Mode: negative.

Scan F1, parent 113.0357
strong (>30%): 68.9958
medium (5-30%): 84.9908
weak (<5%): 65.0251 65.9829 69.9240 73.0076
C4H5N2O2-; most likely C4H6N2O2 as [M-H]-. No structure assigned. Much of the strong signal is not assigned to this ion. The spectrum may be mixed. RT 5.8 min. Energy setting: 37.

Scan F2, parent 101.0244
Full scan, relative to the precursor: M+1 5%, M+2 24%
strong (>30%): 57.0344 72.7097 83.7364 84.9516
C4H5O3-; most likely C4H6O3 as [M-H]-. No structure assigned. RT 5.7 min. Energy setting: 37.

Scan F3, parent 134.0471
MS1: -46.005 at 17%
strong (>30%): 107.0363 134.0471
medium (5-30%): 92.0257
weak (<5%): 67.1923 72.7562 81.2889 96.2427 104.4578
Composition C5H4N5-; not identified further. RT 5.7 min. Energy setting: 37.
Fragment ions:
  134.0471: C5H4N5- precursor
  107.0363: C4H3N4- (HCN lost)
  92.0257: C4H2N3- (CH2N2 lost)

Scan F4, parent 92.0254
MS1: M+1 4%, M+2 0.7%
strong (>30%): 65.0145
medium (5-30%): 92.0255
C4H2N3-; most likely C4H3N3 as [M-H]-. No structure assigned. Class: Organonitrogen compounds. RT 5.9 min. Energy setting: 37.
Fragment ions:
  92.0255: C4H2N3- precursor
  65.0145: C3HN2- (HCN lost)
Candidates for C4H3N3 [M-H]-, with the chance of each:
  2-(aminomethylidene)propanedinitrile, N#CC(C#N)=CN, p=47%
  2-aminobut-2-enedinitrile, N#CC=C(N)C#N, p=5%
  1H-pyrazole-4-carbonitrile, N#Cc1cn[nH]c1, p=4%
  none of these, p=44%

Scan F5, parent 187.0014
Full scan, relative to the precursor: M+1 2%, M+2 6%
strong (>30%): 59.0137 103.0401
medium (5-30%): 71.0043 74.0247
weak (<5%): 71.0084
No annotation. RT 5.7 min. Energy setting: 37.

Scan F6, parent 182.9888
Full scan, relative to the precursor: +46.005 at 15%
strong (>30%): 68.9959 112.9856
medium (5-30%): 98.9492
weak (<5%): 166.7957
Best ion formula, uncertain: C3HF6O2-. RT 5.6 min. Energy setting: 37.
Fragment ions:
  112.9856: C2F3O2- (CHF3 lost)
  68.9959: CF3- (C2HF3O2 lost)

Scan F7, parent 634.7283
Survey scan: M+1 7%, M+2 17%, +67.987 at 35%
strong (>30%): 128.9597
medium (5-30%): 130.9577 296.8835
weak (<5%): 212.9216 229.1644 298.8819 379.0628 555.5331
Likely inorganic or metal-containing ion. RT 5.6 min. Energy setting: 37.

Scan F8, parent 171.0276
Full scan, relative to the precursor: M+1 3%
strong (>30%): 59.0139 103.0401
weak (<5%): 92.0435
C5H8NaO5-; most likely C4H8O3 as [M-H+HCOONa]-. No structure assigned. Another ion of the same compound would help confirm this. RT 5.7 min. Energy setting: 37.
Fragment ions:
  103.0401: C4H7O3- (CHNaO2 lost)
  59.0139: C2H3O2- (C3H5NaO3 lost)

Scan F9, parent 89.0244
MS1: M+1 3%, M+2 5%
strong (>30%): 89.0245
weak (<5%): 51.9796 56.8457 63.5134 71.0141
C3H5O3-; most likely C3H6O3 as [M-H]-. No structure assigned. RT 5.6 min. Energy setting: 37.

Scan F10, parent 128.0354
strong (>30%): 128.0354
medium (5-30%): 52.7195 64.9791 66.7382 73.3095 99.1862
Best ion formula, uncertain: C5H6NO3-. This scan alone may not settle the call. Much of the strong signal is not assigned to this ion. The spectrum may be mixed. RT 5.8 min. Energy setting: 37.

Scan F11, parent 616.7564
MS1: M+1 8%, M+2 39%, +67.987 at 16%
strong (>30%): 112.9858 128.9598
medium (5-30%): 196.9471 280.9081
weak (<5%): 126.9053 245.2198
Likely inorganic or metal-containing ion. RT 5.6 min. Energy setting: 37.

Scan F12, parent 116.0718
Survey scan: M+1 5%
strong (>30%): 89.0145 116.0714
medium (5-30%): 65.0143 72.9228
Composition C5H10NO2-; not identified further. RT 5.6 min. Energy setting: 37.

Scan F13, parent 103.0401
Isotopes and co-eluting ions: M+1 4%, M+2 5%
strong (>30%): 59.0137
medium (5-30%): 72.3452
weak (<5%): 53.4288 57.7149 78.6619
Composition C4H7O3-; not identified further. This scan alone may not settle the call. RT 5.6 min. Energy setting: 37.
Fragment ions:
  59.0137: C2H3O2- (C2H4O lost)

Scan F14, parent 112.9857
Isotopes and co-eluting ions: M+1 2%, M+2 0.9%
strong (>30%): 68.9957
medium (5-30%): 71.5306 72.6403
Likely Trifluoroacetic acid, O=C(O)C(F)(F)F (C2HF3O2, [M-H]-). This scan alone may not settle the call. RT 5.8 min. Energy setting: 37.
Fragment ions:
  68.9957: CF3- (CO2 lost)
Candidates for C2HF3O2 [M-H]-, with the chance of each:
  Trifluoroacetic acid, O=C(O)C(F)(F)F, p=74%
  2,2-difluoro-2-hydroxyacetyl fluoride, O=C(F)C(O)(F)F, p=3%
  none of these, p=23%

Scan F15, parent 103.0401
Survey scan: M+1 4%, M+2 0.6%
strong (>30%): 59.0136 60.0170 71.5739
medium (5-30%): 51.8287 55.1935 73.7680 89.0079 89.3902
Composition C4H7O3-; not identified further. Much of the strong signal is not assigned to this ion. RT 5.7 min. Energy setting: 37.

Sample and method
Species: Mus musculus
MS platform: Thermo Q Exactive Plus Orbitrap
Preparation in this study: Hepatocytes extracted on dry ice with 80:20 methanol:water, dried, reconstituted in acetonitrile:methanol:water; mixed mode HILICpak VT50 2D column, Q Exactive Plus, negative ESI, full MS 65-975 m/z.
Time: 60 min after glutamine
Treatment: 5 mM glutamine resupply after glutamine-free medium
Material: primary hepatocytes
Genotype: GLS2 knockout
Sample: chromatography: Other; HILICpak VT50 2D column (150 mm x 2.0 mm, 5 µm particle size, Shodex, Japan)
Data set: GLS2KO vs WT mouse hepatocytes
Repository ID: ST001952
